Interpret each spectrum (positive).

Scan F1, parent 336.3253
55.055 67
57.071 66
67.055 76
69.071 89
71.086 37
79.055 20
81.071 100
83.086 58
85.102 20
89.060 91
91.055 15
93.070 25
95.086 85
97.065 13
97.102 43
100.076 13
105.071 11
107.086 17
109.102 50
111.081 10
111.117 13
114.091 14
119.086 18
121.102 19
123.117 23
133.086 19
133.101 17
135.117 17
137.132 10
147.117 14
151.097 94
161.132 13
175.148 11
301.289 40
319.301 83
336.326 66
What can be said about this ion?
Losses from the precursor: NH3 to 319.301. Ion formula probably C22H42NO+. Another ion of the same compound would help confirm this. Estimated probability 0.89. tR 3.1 min.

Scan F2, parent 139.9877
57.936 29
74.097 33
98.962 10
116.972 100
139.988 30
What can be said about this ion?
Reads as inorganic or metal-containing ion. This scan alone may not settle the call. Estimated probability 0.78. tR 3.3 min.

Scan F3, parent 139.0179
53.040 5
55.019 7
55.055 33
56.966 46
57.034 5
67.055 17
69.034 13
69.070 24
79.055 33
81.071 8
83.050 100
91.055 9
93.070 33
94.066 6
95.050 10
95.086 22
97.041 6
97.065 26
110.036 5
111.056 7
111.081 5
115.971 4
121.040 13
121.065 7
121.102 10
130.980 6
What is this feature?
Probably not a sample metabolite as such: calcium adduct ion, CaC4H7N2O+. This scan alone may not settle the call. Estimated probability 0.77. tR 2.4 min.

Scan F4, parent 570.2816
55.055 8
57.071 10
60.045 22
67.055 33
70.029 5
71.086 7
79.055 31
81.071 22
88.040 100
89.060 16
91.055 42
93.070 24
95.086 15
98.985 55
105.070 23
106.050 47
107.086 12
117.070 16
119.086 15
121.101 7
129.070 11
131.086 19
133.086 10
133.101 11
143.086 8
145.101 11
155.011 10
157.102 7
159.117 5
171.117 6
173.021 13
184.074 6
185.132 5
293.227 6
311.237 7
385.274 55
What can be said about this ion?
Assigned ions: 106.050 C3H8NO3+, 98.985 H4O4P+, 88.040 C3H6NO2+. Likely the lipid LPS 22:6 (C28H44NO9P, [M+H]+). Estimated probability 0.83. tR 3.1 min.

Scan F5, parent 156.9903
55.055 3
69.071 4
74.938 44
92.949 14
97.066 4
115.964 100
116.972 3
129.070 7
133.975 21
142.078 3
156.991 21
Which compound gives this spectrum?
Reads as inorganic or metal-containing ion. Estimated probability 0.80. tR 3.1 min.

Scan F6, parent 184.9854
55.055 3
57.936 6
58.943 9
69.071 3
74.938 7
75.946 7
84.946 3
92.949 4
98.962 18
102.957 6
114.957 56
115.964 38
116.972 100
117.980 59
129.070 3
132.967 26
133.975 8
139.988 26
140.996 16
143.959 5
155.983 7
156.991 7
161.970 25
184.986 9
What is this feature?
Reads as inorganic or metal-containing ion. Estimated probability 0.80. tR 2.8 min.

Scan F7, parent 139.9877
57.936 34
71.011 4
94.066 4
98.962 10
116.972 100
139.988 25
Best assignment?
Reads as inorganic or metal-containing ion. Estimated probability 0.80. tR 2.7 min.

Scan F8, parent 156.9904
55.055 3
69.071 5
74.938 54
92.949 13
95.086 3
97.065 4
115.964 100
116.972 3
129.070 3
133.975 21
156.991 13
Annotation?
Reads as inorganic or metal-containing ion. Estimated probability 0.80. tR 2.8 min.

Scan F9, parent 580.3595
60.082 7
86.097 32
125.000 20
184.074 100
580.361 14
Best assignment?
Peaks explained: 184.074 C5H15NO4P+, 86.097 C5H12N+. C28H55NO9P+; most likely C28H54NO9P as [M+H]+. No structure assigned. Class: Glycerophospholipids. Estimated probability 0.94. tR 3.0 min.

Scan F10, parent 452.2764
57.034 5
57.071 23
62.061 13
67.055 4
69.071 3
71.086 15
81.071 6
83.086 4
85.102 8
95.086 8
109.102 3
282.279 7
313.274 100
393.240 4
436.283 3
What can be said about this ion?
C21H43NO7P+; most likely C21H42NO7P as [M+H]+. No structure assigned. Estimated probability 0.80. tR 2.9 min.
Structure candidates, most likely first: CCCCCCCCCCCCCCCC(=O)OCC(O)COP(=O)(O)OCC=N as [M+H]+ (in silico) 0.09; CCCCCCCCCCCCCCCC(=O)OCC(COP(=O)(O)OCCN)OO as [M+H-H2O]+ 0.03; not listed 0.88

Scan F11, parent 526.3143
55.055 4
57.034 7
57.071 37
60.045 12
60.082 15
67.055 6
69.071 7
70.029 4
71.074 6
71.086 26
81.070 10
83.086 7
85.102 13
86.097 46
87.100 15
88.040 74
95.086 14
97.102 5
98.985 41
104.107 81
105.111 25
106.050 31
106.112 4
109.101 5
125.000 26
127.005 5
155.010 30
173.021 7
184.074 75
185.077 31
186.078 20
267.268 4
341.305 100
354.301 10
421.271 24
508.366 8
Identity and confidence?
Fragment formulas: 341.305 C21H41O3+, 184.074 C5H15NO4P+, 104.107 C5H14NO+, 88.040 C3H6NO2+. Tentatively the lipid LPS 18:0 (C24H48NO9P, [M+H]+). Estimated probability 0.90. tR 3.0 min.

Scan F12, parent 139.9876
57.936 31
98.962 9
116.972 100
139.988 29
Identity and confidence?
Reads as inorganic or metal-containing ion. Estimated probability 0.80. tR 2.9 min.

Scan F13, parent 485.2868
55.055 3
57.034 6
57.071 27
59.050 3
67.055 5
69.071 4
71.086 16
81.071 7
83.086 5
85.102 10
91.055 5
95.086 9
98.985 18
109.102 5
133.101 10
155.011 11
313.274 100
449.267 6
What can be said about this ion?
Main product ions: 313.274 C19H37O3+, 98.985 H4O4P+, 71.086 C5H11+, 57.071 C4H9+. Tentatively the lipid LPG 16:0 (C22H45O9P, [M+H]+). Estimated probability 0.57. tR 3.1 min.

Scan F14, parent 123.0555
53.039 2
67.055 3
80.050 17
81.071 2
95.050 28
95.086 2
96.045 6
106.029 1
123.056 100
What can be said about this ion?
Losses from the precursor: HCN to 96.045, HNCO to 80.050. Fragment formulas: 96.045 C5H6NO+, 80.050 C5H6N+, 67.055 C5H7+, 53.039 C4H5+. Ion formula C6H7N2O+; adduct and structure open. tR 2.3 min.

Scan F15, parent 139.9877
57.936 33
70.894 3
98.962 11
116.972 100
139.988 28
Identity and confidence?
Reads as inorganic or metal-containing ion. Estimated probability 0.80. tR 3.1 min.

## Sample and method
Sample origin: Mus musculus
Mass spectrometer: Q Exactive Plus
Material: lung tissue
Health: healthy
Latitude and longitude as deposited: 35.19 N, 97.44 W
Treatment: uninfected control
Extract: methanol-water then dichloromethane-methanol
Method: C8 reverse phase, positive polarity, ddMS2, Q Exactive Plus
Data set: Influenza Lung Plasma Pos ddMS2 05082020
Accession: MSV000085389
